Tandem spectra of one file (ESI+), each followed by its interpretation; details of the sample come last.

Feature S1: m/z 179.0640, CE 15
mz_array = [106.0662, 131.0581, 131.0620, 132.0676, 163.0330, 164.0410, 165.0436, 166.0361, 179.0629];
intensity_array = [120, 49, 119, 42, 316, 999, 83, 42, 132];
annotation = ["C7H8N+ (C2H3NS lost)", "", "", "", "C8H7N2S+ (CH4 lost)", "C8H8N2S+•", "", "", "C9H11N2S+ (precursor)"]
Interpretation: Tentative composition C9H11N2S+. Elutes at 84 s.

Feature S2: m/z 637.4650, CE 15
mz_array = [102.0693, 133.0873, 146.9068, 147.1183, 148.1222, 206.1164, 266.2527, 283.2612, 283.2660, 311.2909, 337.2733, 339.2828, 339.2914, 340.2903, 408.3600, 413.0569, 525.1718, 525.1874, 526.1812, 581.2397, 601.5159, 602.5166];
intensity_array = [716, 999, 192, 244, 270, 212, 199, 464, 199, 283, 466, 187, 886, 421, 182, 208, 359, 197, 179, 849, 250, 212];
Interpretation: Low-mass fragments fit 147.1183 C11H15+. No formula scored well. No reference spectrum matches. The spectrum may be mixed. Elutes at 90 s.

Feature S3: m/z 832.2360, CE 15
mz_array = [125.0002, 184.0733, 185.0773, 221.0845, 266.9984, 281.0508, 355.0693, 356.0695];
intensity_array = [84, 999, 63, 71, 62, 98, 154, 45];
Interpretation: Reads as siloxane background ion. A better scan would help confirm this. The spectrum may be mixed. Elutes at 154 s.

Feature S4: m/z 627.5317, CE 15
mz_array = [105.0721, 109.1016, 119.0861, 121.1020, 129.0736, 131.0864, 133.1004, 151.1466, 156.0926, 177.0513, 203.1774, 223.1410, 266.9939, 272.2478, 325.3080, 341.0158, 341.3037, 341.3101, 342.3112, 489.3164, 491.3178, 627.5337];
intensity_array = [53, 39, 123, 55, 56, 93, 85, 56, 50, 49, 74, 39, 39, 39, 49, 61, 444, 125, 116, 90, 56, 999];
annotation = ["", "C8H13+", "C9H11+", "C9H13+", "", "C10H11+", "C10H13+", "", "C12H12+•", "", "", "", "", "", "", "", "C21H41O3+", "", "", "", "", "C41H71O4+ (precursor)"]
Interpretation: Tentative composition C41H71O4+. Likely class: Glycerolipids. Elutes at 232 s.

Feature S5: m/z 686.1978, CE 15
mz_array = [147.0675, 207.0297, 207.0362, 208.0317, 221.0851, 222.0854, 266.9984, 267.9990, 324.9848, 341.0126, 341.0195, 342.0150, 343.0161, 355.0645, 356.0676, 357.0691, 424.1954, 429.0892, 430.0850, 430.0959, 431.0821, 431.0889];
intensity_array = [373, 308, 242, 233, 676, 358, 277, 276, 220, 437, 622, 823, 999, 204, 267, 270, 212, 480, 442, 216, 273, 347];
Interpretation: Formula candidates: C38H33NNaO10+ (score 0.09, explains 100%). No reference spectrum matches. Elutes at 251 s.

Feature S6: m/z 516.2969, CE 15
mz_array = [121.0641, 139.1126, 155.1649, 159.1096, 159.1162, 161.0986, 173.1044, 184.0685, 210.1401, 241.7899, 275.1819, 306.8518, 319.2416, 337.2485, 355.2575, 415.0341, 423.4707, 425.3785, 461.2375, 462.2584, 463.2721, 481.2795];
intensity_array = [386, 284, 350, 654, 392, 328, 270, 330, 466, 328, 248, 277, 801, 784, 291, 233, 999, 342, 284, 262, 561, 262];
annotation = ["C8H9O+", "C9H15O+", "", "", "C12H15+", "C8H17OS+", "", "", "C16H18+•", "", "", "", "C24H31+", "", "", "", "", "", "", "", "C23H43O7S+ (C3H3N lost)", ""]
Interpretation: Tentative composition C26H46NO7S+. Likely class: Steroids and steroid derivatives. Elutes at 304 s.

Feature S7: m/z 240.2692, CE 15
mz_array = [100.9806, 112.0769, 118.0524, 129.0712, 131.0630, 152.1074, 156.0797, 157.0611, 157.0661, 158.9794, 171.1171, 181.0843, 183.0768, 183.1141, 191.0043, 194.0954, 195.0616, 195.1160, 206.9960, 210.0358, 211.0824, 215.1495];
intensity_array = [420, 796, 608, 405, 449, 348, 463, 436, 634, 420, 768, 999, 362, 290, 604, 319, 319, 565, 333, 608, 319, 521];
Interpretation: No formula scored well. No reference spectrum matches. The spectrum may be mixed. Elutes at 341 s.

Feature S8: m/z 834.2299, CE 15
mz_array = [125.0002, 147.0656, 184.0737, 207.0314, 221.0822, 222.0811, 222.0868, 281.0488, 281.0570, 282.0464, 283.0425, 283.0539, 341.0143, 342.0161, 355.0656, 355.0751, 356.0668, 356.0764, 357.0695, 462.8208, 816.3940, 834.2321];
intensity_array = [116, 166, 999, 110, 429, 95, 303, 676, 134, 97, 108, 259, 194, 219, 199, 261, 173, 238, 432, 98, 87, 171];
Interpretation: Reads as siloxane background ion. A better scan would help confirm this. The spectrum may be mixed. Elutes at 446 s.

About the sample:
Mass spectrometer: Waters SYNAPT G2-S
